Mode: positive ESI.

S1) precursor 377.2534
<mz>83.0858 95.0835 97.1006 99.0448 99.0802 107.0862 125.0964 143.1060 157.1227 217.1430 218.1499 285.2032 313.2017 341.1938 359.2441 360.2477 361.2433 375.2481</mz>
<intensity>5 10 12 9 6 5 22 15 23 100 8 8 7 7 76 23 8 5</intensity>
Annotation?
Best ion formula, uncertain: C19H37O7+. It comes off at 248 s.
Annotated peaks: 359.2441 = C19H35O6+ loss of H2O | 313.2017 = C17H29O5+ loss of C2H8O2 | 217.1430 = C11H21O4+ loss of C8H16O3 | 157.1227 = C9H17O2+ | 143.1060 = C8H15O2+ | 125.0964 = C8H13O+ | 107.0862 = C8H11+ | 99.0802 = C6H11O+ | 99.0448 = C5H7O2+ | 97.1006 = C7H13+ | 83.0858 = C6H11+

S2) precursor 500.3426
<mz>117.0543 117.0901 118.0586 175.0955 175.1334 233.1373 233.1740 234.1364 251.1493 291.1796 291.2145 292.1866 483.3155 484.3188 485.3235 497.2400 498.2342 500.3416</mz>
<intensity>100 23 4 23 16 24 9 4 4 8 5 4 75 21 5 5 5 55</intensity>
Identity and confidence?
Best ion formula, uncertain: C23H50NO10+. Another ion of the same compound would help confirm this. Estimated probability 0.90. It comes off at 259 s.
Annotated peaks: 500.3416 = C23H50NO10+ precursor | 483.3155 = C23H47O10+ loss of NH3 | 291.2145 = C15H31O5+ | 251.1493 = C11H23O6+ | 233.1740 = C12H25O4+ | 233.1373 = C11H21O5+ | 175.1334 = C9H19O3+ | 175.0955 = C8H15O4+ | 117.0901 = C6H13O2+ | 117.0543 = C5H9O3+

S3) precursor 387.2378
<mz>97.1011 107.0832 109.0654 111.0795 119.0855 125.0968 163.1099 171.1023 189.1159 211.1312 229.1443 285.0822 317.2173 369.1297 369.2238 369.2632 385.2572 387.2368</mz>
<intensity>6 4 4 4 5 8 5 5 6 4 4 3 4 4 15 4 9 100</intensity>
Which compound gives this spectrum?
Best ion formula, uncertain: C20H35O7+. It comes off at 260 s.

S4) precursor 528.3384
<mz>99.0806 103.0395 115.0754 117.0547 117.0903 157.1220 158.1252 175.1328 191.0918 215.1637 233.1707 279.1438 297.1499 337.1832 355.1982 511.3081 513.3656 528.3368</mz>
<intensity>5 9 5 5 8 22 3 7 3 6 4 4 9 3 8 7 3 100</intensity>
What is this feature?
Likely formula C24H46O11 ([M+NH4]+, ion C24H50NO11+). Estimated probability 0.77. It comes off at 261 s.
Annotated peaks: 528.3368 = C24H50NO11+ precursor | 511.3081 = C24H47O11+ loss of NH3 | 355.1982 = C15H31O9+ loss of C9H19NO2 | 337.1832 = C15H29O8+ loss of C9H21NO3 | 279.1438 = C12H23O7+ | 215.1637 = C12H23O3+ | 191.0918 = C8H15O5+ | 175.1328 = C9H19O3+ | 157.1220 = C9H17O2+ | 117.0903 = C6H13O2+ | 117.0547 = C5H9O3+ | 115.0754 = C6H11O2+ | 103.0395 = C4H7O3+ | 99.0806 = C6H11O+

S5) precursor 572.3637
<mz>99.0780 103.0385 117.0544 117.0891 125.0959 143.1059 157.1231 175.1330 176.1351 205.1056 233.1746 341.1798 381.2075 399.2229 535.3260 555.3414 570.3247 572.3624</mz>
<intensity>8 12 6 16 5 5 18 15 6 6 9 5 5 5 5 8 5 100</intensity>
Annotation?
Best ion formula, uncertain: C26H54NO12+. Another ion of the same compound would help confirm this. Estimated probability 0.52. It comes off at 266 s.
Annotated peaks: 572.3624 = C26H54NO12+ precursor | 399.2229 = C17H35O10+ loss of C9H19NO2 | 341.1798 = C14H29O9+ | 233.1746 = C12H25O4+ | 205.1056 = C9H17O5+ | 175.1330 = C9H19O3+ | 157.1231 = C9H17O2+ | 143.1059 = C8H15O2+ | 125.0959 = C8H13O+ | 117.0544 = C5H9O3+ | 103.0385 = C4H7O3+

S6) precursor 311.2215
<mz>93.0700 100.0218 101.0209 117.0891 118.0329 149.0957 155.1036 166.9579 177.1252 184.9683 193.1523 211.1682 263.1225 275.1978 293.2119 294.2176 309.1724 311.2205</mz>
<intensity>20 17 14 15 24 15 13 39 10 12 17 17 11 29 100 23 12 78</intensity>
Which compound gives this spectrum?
Likely formula C18H30O4 ([M+H]+, ion C18H31O4+). It comes off at 278 s.

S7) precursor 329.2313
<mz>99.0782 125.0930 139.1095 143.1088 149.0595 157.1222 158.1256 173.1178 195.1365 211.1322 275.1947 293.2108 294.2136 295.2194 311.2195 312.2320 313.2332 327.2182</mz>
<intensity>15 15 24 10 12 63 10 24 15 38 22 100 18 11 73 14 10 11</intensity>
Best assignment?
Likely formula C18H32O5 ([M+H]+, ion C18H33O5+). Estimated probability 0.81. It comes off at 278 s.
Annotated peaks: 311.2195 = C18H31O4+ loss of H2O | 293.2108 = C18H29O3+ loss of 2 H2O | 211.1322 = C12H19O3+ loss of C6H14O2 | 195.1365 = C12H19O2+ loss of C6H14O3 | 173.1178 = C9H17O3+ loss of C9H16O2 | 157.1222 = C9H17O2+ loss of C9H16O3 | 149.0595 = C9H9O2+ loss of C9H24O3

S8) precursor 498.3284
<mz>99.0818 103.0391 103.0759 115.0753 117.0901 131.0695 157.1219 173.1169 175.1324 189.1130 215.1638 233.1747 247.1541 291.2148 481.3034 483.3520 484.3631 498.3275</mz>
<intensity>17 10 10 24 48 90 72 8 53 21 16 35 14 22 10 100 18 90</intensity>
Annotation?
Low-mass fragments fit 103.0759 C5H11O2+, 103.0391 C4H7O3+. It comes off at 279 s.

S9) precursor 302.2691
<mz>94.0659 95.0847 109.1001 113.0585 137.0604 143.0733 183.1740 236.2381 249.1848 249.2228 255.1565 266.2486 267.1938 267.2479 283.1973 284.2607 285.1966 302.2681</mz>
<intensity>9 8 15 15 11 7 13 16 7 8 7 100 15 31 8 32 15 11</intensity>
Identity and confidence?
Best ion formula, uncertain: C17H36NO3+. Estimated probability 0.83. It comes off at 286 s.
Annotated peaks: 302.2681 = C17H36NO3+ precursor | 266.2486 = C17H32NO+ loss of 2 H2O | 249.2228 = C17H29O+ loss of 2 H2O + NH3 | 236.2381 = C16H30N+ loss of CH6O3 | 183.1740 = C12H23O+ loss of C5H13NO2 | 113.0585 = C6H9O2+ loss of C11H27NO | 109.1001 = C8H13+ loss of C9H23NO3 | 95.0847 = C7H11+ | 94.0659 = C6H8N+

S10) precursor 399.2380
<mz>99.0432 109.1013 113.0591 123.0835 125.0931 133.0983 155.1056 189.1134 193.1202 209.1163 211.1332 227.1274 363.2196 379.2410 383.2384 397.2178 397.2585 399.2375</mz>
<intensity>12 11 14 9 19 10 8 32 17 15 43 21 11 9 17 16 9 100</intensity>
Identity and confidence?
Best ion formula, uncertain: C21H35O7+. A better scan would help confirm this. It comes off at 287 s.

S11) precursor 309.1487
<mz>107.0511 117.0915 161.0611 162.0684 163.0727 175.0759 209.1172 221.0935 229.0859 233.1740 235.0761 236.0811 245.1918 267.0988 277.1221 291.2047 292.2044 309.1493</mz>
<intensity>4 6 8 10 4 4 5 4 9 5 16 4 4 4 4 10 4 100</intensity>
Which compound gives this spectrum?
Best ion formula, uncertain: C20H21O3+. It comes off at 300 s.

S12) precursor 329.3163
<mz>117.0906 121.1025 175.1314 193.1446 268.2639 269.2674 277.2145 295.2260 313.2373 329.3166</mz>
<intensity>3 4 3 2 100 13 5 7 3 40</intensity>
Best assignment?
Likely formula C19H40N2O2 ([M+H]+, ion C19H41N2O2+). A better scan would help confirm this. Estimated probability 0.86. It comes off at 332 s.
Candidates for C19H40N2O2 [M+H]+, with the chance of each: 30% N,N-dimethyl-3-(tetradecanoylamino)propan-1-amine oxide, CCCCCCCCCCCCCC(=O)NCCC[N+](C)(C)[O-] | 3% 6-(2-hydroxyethylamino)-N-undecylhexanamide, CCCCCCCCCCCNC(=O)CCCCCNCCO | 67% something else
Annotated peaks: 329.3166 = C19H41N2O2+ precursor | 268.2639 = C17H34NO+ loss of C2H7NO

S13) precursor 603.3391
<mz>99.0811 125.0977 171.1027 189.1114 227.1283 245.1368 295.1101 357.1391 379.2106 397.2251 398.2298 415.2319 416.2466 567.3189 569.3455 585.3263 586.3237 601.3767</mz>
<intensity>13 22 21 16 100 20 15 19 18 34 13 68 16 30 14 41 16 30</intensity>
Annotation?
Best ion formula, uncertain: C30H51O12+. It comes off at 332 s.
Annotated peaks: 585.3263 = C30H49O11+ loss of H2O | 567.3189 = C30H47O10+ loss of 2 H2O | 415.2319 = C21H35O8+ loss of C9H16O4 | 379.2106 = C21H31O6+ | 357.1391 = C13H25O11+ | 295.1101 = C22H15O+ | 245.1368 = C12H21O5+ | 227.1283 = C12H19O4+ | 189.1114 = C9H17O4+ | 171.1027 = C9H15O3+ | 99.0811 = C6H11O+

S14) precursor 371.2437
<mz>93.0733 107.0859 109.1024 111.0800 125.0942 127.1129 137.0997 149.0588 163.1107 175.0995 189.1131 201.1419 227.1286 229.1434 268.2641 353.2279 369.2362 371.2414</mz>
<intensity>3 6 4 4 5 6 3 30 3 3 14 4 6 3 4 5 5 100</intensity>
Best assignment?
Low-mass fragments fit 127.1129 C8H15O+, 107.0859 C8H11+. Formula candidates: C21H31N4O2+ 0.10. It comes off at 339 s.

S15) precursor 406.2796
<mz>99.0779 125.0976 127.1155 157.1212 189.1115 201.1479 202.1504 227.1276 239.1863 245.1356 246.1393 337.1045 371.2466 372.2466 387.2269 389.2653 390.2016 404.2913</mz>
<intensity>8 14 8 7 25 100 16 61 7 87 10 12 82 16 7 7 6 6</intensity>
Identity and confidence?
Best ion formula, uncertain: C20H40NO7+. Another ion of the same compound would help confirm this. It comes off at 341 s.

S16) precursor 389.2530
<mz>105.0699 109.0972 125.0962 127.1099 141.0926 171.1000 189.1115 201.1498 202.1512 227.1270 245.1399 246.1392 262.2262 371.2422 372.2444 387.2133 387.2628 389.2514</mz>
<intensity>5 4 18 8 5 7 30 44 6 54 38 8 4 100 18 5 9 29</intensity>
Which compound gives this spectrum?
Best ion formula, uncertain: C20H37O7+. It comes off at 344 s.
Annotated peaks: 389.2514 = C20H37O7+ precursor | 371.2422 = C20H35O6+ loss of H2O | 245.1399 = C12H21O5+ loss of C8H16O2 | 227.1270 = C12H19O4+ loss of C8H18O3 | 201.1498 = C11H21O3+ loss of C9H16O4 | 189.1115 = C9H17O4+ | 125.0962 = C8H13O+ | 105.0699 = C8H9+

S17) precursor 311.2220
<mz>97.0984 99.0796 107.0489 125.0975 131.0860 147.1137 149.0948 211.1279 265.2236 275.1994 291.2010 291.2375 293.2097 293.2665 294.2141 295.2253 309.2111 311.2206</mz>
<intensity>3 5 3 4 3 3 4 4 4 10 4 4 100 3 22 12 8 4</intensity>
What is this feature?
Likely formula C18H30O4 ([M+H]+, ion C18H31O4+). Estimated probability 0.86. It comes off at 354 s.
Annotated peaks: 311.2206 = C18H31O4+ precursor | 293.2097 = C18H29O3+ loss of H2O | 275.1994 = C18H27O2+ loss of 2 H2O | 99.0796 = C6H11O+

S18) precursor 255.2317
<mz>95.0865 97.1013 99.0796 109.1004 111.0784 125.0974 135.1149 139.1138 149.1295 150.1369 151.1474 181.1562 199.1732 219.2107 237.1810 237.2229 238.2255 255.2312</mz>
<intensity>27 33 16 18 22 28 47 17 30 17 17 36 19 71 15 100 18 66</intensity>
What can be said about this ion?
Composition C16H31O2+; not identified further. It comes off at 357 s.

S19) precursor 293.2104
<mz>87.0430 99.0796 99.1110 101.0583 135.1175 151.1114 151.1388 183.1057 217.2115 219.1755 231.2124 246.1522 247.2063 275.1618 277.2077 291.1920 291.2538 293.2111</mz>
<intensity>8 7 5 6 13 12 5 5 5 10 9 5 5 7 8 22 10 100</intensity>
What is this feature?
Best ion formula, uncertain: C18H29O3+. It comes off at 357 s.

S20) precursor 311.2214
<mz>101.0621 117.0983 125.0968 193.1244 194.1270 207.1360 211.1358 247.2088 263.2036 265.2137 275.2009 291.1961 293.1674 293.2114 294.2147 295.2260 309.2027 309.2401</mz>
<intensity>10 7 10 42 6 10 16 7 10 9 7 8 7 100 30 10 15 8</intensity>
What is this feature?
Likely formula C18H30O4 ([M+H]+, ion C18H31O4+). It comes off at 358 s.

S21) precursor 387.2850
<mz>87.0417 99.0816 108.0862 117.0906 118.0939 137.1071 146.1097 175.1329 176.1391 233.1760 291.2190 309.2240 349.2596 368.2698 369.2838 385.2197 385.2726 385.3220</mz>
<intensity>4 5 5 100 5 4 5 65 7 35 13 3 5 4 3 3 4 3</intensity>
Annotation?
Formula candidates: C20H39N2O5+ 0.27. It comes off at 364 s.

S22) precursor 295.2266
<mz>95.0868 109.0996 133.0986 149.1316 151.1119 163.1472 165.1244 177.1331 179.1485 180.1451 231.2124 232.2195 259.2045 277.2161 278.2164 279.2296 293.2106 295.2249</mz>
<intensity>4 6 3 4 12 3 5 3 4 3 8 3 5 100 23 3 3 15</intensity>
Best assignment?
Likely formula C18H30O3 ([M+H]+, ion C18H31O3+). Estimated probability 0.84. It comes off at 381 s.
Annotated peaks: 295.2249 = C18H31O3+ precursor | 277.2161 = C18H29O2+ loss of H2O | 259.2045 = C18H27O+ loss of 2 H2O | 151.1119 = C10H15O+ loss of C8H16O2 | 149.1316 = C11H17+ loss of C7H14O3

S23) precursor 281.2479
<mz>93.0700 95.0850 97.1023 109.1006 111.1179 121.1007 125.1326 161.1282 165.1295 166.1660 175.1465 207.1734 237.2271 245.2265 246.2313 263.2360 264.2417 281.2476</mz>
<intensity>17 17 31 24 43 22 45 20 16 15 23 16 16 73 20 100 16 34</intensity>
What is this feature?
Likely the lipid FA 18:2 (C18H32O2, [M+H]+). Estimated probability 0.81. It comes off at 383 s.
Annotated peaks: 281.2476 = C18H33O2+ precursor | 263.2360 = C18H31O+ loss of H2O | 245.2265 = C18H29+ loss of 2 H2O | 207.1734 = C14H23O+ loss of C4H10O | 125.1326 = C9H17+ loss of C9H16O2 | 121.1007 = C9H13+ loss of C9H20O2 | 111.1179 = C8H15+ loss of C10H18O2 | 109.1006 = C8H13+ loss of C10H20O2 | 97.1023 = C7H13+ loss of C11H20O2 | 95.0850 = C7H11+ loss of C11H22O2 | 93.0700 = C7H9+ loss of C11H24O2

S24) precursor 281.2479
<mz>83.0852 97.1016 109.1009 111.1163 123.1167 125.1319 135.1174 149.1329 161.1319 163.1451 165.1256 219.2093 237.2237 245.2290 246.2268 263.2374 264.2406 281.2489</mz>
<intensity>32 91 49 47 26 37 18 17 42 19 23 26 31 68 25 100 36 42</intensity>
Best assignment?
Likely formula C18H32O2 ([M+H]+, ion C18H33O2+). Estimated probability 0.80. It comes off at 386 s.
Annotated peaks: 281.2489 = C18H33O2+ precursor | 263.2374 = C18H31O+ loss of H2O | 219.2093 = C16H27+ loss of C2H6O2 | 149.1329 = C11H17+ loss of C7H16O2 | 135.1174 = C10H15+ loss of C8H18O2 | 125.1319 = C9H17+ loss of C9H16O2 | 123.1167 = C9H15+ loss of C9H18O2 | 111.1163 = C8H15+ loss of C10H18O2 | 109.1009 = C8H13+ loss of C10H20O2 | 97.1016 = C7H13+ loss of C11H20O2 | 83.0852 = C6H11+ loss of C12H22O2

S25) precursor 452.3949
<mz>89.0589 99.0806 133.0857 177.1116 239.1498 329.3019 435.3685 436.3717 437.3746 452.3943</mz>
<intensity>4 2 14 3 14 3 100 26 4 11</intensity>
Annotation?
[M+NH4]+ of C24H50O6; a weak lead is CCCCCCCCCCCCCCOCCOCCOCCOCCOCCO or something close to it. Class: Organooxygen compounds. Estimated probability 0.66. It comes off at 454 s.
Candidates for C24H50O6 [M+NH4]+, with the chance of each: 66% CCCCCCCCCCCCCCOCCOCCOCCOCCOCCO | 34% something else
Annotated peaks: 452.3943 = C24H54NO6+ precursor | 435.3685 = C24H51O6+ loss of NH3 | 239.1498 = C10H23O6+

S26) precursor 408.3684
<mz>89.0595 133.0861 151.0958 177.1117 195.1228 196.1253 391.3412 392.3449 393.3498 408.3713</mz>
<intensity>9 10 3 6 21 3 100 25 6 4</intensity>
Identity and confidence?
[M+NH4]+ of C22H46O5; a weak lead is 2-[2-[2-(2-tetradecoxyethoxy)ethoxy]ethoxy]ethanol, CCCCCCCCCCCCCCOCCOCCOCCOCCO or something close to it. Estimated probability 0.62. It comes off at 456 s.
Candidates for C22H46O5 [M+NH4]+, with the chance of each: 62% 2-[2-[2-(2-tetradecoxyethoxy)ethoxy]ethoxy]ethanol, CCCCCCCCCCCCCCOCCOCCOCCOCCO | 38% something else
Annotated peaks: 408.3713 = C22H50NO5+ precursor | 391.3412 = C22H47O5+ loss of NH3 | 195.1228 = C8H19O5+

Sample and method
Study organism: Homo sapiens
MS platform: maXis
Preparation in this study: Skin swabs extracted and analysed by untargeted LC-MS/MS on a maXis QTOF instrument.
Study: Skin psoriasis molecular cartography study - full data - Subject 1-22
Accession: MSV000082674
